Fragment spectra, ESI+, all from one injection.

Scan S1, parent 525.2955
(91.055, 21%) [C7H7+] (119.085, 16%) [C9H11+] (120.081, 41%) [C8H10N+] (145.101, 40%) [C11H13+] (173.096, 19%) [C12H13O+] (235.148, 18%) [C18H19+] (266.154, 16%) [C18H20NO+] (292.170, 48%) [C20H22NO+] (400.227, 27%) [C27H30NO2+ (C3H11NO4 lost)] (418.237, 100%) [C27H32NO3+ (C3H9NO3 lost)]
Annotation: Ion formula probably C30H41N2O6+. A better scan would help confirm this. Confidence 0.73. It comes off at 4.2 min.

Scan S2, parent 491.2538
(91.055, 18%) [C7H7+] (108.081, 52%) [C7H10N+] (132.081, 31%) [C9H10N+] (146.096, 71%) [C10H12N+] (147.104, 14%) [C10H13N+•] (159.104, 13%) [C11H13N+•] (172.112, 16%) [C12H14N+] (200.107, 23%) [C13H14NO+] (415.237, 100%) [C27H31N2O2+ (C2H4O3 lost)] (491.254, 25%) [C29H35N2O5+ (precursor)]
Annotation: Ion formula probably C29H35N2O5+. Confidence 0.78. It comes off at 4.3 min.

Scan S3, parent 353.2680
(67.055, 59%) [C5H7+] (79.055, 31%) [C6H7+] (81.071, 64%) [C6H9+] (93.070, 52%) [C7H9+] (95.086, 57%) [C7H11+] (107.086, 32%) [C8H11+] (121.101, 33%) [C9H13+] (243.211, 40%) [C18H27+ (C3H10O4 lost)] (261.221, 100%) [C18H29O+ (C3H8O3 lost)] (353.269, 34%) [C21H37O4+ (precursor)]
Annotation: A weak lead: MG 18:3, C21H36O4, [M+H]+. Confidence 0.57. It comes off at 4.2 min.

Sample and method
Organism: Solanum tuberosum
Instrument: Orbitrap
Material: tuber skin (periderm)
Extract: methanol with 1% acetic acid
Accession: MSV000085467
